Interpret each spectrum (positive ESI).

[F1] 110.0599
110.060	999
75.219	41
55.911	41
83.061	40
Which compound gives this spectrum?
Tentative composition C6H8NO+. This ion alone may not settle the call. Retention time: 1.3 min. Collision energy 50.

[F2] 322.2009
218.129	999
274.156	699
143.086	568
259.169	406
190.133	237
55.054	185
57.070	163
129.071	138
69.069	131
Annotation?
C18H28NO4+; most likely C18H24O4 as [M+NH4]+. No structure assigned. A better scan would help confirm this. Retention time: 0.7 min. Collision energy 50.
Annotated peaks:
- 55.054 C4H7+
- 57.070 C4H9+
- 69.069 C5H9+
- 143.086 C11H11+
- 218.129 C14H18O2+•
- 259.169 C17H23O2+
- 274.156 C17H22O3+•

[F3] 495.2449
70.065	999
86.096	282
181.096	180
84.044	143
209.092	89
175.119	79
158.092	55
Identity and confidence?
Ion formula C23H35N4O8+; adduct and structure open. Class: Carboxylic acids and derivatives. A better scan would help confirm this. Retention time: 7.1 min. Collision energy 50.
Annotated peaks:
- 70.065 C4H8N+
- 84.044 C4H6NO+
- 86.096 C5H12N+
- 158.092 C6H12N3O2+
- 175.119 C6H15N4O2+
- 181.096 C9H13N2O2+
- 209.092 C10H13N2O3+

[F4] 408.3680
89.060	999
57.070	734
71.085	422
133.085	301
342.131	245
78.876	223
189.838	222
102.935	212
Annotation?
[M+NH4]+ of C22H46O5; a weak lead is 2-[2-[2-(2-tetradecoxyethoxy)ethoxy]ethoxy]ethanol, CCCCCCCCCCCCCCOCCOCCOCCOCCO or something close to it. Class: Organooxygen compounds. Retention time: 0.7 min. Collision energy 50.
Structure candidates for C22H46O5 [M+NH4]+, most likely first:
- 2-[2-[2-(2-tetradecoxyethoxy)ethoxy]ethoxy]ethanol, CCCCCCCCCCCCCCOCCOCCOCCOCCO: 52%
- something else: 48%
Annotated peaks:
- 57.070 C4H9+
- 71.085 C5H11+

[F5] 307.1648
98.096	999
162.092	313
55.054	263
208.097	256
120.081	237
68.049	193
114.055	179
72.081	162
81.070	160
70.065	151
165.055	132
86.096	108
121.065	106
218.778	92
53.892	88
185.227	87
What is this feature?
C16H23N2O4+; most likely C16H22N2O4 as [M+H]+. No structure assigned. Retention time: 1.7 min. Collision energy 50.
Annotated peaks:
- 55.054 C4H7+
- 68.049 C4H6N+
- 70.065 C4H8N+
- 72.081 C4H10N+
- 81.070 C6H9+
- 86.096 C5H12N+
- 98.096 C6H12N+
- 114.055 C5H8NO2+
- 120.081 C8H10N+
- 121.065 C8H9O+
- 162.092 C10H12NO+
- 165.055 C9H9O3+
- 208.097 C11H14NO3+

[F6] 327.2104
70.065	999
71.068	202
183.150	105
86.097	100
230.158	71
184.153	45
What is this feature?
C16H28N3O4+; most likely C16H27N3O4 as [M+H]+. No structure assigned. What was isolated is the M+1 isotope of that ion. Retention time: 3.0 min. Collision energy 50.

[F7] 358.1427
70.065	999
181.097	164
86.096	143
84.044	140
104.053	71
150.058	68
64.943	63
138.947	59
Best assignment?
C15H24N3O5S+; most likely C15H23N3O5S as [M+H]+. No structure assigned. Retention time: 3.0 min. Collision energy 50.
Structure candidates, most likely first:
- Glu-Pro-Met, CSCCC(NC(=O)C1CCCN1C(=O)C(N)CCC(=O)O)C(=O)O as [M+H-H2O]+: 12%
- CSCCC(NC(=O)C1CCCN1C(=O)C1CCC(=O)N1)C(=O)O as [M+H]+ (in silico): 12%
- something else: 76%
Annotated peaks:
- 70.065 C4H8N+
- 84.044 C4H6NO+
- 86.096 C5H12N+
- 104.053 C4H10NS+
- 150.058 C5H12NO2S+
- 181.097 C9H13N2O2+

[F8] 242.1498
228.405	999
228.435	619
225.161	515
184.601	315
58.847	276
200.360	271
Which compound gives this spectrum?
Ion formula C11H20N3O3+; adduct and structure open. This ion alone may not settle the call. Some main peaks are unassigned, so the spectrum may be mixed. The spectrum may be mixed. Retention time: 0.4 min. Collision energy 50.

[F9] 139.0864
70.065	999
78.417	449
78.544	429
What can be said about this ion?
Ion formula C7H11N2O+; adduct and structure open. This ion alone may not settle the call. The spectrum may be mixed. Retention time: 0.4 min. Collision energy 50.
Annotated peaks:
- 70.065 C4H8N+

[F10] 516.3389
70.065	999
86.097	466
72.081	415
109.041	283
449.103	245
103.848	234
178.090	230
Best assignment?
Small ions: 86.097 C5H12N+, 72.081 C4H10N+, 70.065 C4H8N+. Possible markers: 86.097 (leucine or isoleucine immonium), 70.065 (proline immonium). Retention time: 1.8 min. Collision energy 50.

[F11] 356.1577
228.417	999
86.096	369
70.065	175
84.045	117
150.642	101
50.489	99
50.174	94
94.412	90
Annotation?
Ion formula C17H23N3NaO4+; adduct and structure open. This ion alone may not settle the call. Some main peaks are unassigned, so the spectrum may be mixed. Retention time: 5.0 min. Collision energy 50.

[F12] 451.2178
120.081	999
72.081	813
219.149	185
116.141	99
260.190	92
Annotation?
C21H31N4O7+; most likely C21H30N4O7 as [M+H]+. No structure assigned. A better scan would help confirm this. Retention time: 7.0 min. Collision energy 50.
Annotated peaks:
- 72.081 C4H10N+
- 120.081 C8H10N+
- 219.149 C13H19N2O+

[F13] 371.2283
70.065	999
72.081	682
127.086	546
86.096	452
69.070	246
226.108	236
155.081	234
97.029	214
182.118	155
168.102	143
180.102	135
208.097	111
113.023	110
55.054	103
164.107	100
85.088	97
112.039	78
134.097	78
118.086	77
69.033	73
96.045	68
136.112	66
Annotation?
C17H31N4O5+; most likely C17H30N4O5 as [M+H]+. No structure assigned. A better scan would help confirm this. The spectrum may be mixed. Retention time: 2.6 min. Collision energy 50.
Structure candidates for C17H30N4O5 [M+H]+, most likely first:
- CC(C)C(NC(=O)C(NC(=O)C1CCCN1C(=O)CN)C(C)C)C(=O)O (in silico): 20%
- something else: 80%
Annotated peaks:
- 55.054 C4H7+
- 69.033 C4H5O+
- 69.070 C5H9+
- 70.065 C4H8N+
- 72.081 C4H10N+
- 86.096 C5H12N+
- 96.045 C5H6NO+
- 97.029 C5H5O2+
- 112.039 C5H6NO2+
- 113.023 C5H5O3+
- 118.086 C5H12NO2+
- 127.086 C6H11N2O+
- 134.097 C9H12N+
- 136.112 C9H14N+
- 155.081 C7H11N2O2+
- 164.107 C10H14NO+
- 168.102 C9H14NO2+
- 180.102 C10H14NO2+
- 182.118 C10H16NO2+
- 208.097 C11H14NO3+
- 226.108 C11H16NO4+

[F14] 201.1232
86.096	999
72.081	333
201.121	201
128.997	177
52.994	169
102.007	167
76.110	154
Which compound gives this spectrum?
Ion formula C9H17N2O3+; adduct and structure open. A better scan would help confirm this. Retention time: 2.2 min. Collision energy 50.
Annotated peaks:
- 72.081 C4H10N+
- 86.096 C5H12N+
- 201.121 C9H17N2O3+ (precursor)

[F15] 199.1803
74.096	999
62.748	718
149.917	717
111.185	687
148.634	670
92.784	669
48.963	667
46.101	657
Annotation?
Tentative composition C11H23N2O+. Some main peaks are unassigned, so the spectrum may be mixed. The spectrum may be mixed. Retention time: 0.1 min. Collision energy 50.

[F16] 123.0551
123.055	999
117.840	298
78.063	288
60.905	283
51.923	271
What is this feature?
Tentative composition C6H7N2O+. Some main peaks are unassigned, so the spectrum may be mixed. The spectrum may be mixed. Retention time: 0.2 min. Collision energy 50.

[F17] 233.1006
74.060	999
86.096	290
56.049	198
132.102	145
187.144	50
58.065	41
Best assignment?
Small ions: 86.096 C5H12N+, 74.060 C3H8NO+, 56.049 C3H6N+. Possible markers: 86.096 (leucine or isoleucine immonium). Formula candidates: C9H14N4NaO2+, score 0.09. The spectrum may be mixed. Retention time: 6.5 min. Collision energy 50.

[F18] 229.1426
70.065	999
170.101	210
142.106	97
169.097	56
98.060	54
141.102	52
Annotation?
Small ions: 169.097 C8H13N2O2+, 70.065 C4H8N+. Possible markers: 70.065 (proline immonium). The spectrum may be mixed. Retention time: 7.1 min. Collision energy 50.

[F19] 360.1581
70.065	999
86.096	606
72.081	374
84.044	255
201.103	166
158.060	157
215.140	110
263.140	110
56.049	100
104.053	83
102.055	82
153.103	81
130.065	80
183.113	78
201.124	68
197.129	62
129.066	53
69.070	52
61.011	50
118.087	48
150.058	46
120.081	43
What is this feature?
Tentative composition C15H26N3O5S+. The spectrum may be mixed. Retention time: 1.0 min. Collision energy 50.
Annotated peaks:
- 56.049 C3H6N+
- 61.011 C2H5S+
- 69.070 C5H9+
- 70.065 C4H8N+
- 72.081 C4H10N+
- 84.044 C4H6NO+
- 86.096 C5H12N+
- 102.055 C4H8NO2+
- 104.053 C4H10NS+
- 118.087 C5H12NO2+
- 120.081 C8H10N+
- 129.066 C5H9N2O2+
- 130.065 C9H8N+
- 150.058 C5H12NO2S+
- 153.103 C8H13N2O+
- 158.060 C10H8NO+
- 183.113 C9H15N2O2+
- 197.129 C10H17N2O2+
- 201.103 C12H13N2O+
- 201.124 C9H17N2O3+
- 215.140 C10H19N2O3+

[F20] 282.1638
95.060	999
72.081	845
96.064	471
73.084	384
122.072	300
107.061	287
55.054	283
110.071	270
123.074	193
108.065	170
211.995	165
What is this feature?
Small ions: 122.072 C6H8N3+, 110.071 C5H8N3+, 107.061 C6H7N2+, 95.060 C5H7N2+, 72.081 C4H10N+, 55.054 C4H7+. Possible markers: 110.071 (histidine immonium). Retention time: 7.1 min. Collision energy 50.

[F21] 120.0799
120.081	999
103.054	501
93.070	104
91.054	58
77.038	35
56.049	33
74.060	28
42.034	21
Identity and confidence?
Neutral losses: NH3 to 103.054. Small ions: 103.054 C8H7+, 93.070 C7H9+, 91.054 C7H7+, 77.038 C6H5+, 56.049 C3H6N+. The spectrum may be mixed. Retention time: 2.3 min. Collision energy 50.

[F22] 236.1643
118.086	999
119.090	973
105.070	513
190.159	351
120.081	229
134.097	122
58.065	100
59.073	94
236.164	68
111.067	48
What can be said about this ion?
Tentative composition C14H22NO2+. The call may need more than this one scan. The spectrum may be mixed. Retention time: 5.7 min. Collision energy 50.
Structure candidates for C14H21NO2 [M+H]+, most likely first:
- 4-methyl-2-(2-phenylethylamino)pentanoic acid, CC(C)CC(NCCc1ccccc1)C(=O)O: 27%
- something else: 73%
Annotated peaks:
- 58.065 C3H8N+
- 105.070 C8H9+
- 118.086 C5H12NO2+
- 120.081 C8H10N+
- 134.097 C9H12N+
- 190.159 C13H20N+
- 236.164 C14H22NO2+ (precursor)

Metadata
MS platform: Thermo Orbitrap Exploris 240
Sample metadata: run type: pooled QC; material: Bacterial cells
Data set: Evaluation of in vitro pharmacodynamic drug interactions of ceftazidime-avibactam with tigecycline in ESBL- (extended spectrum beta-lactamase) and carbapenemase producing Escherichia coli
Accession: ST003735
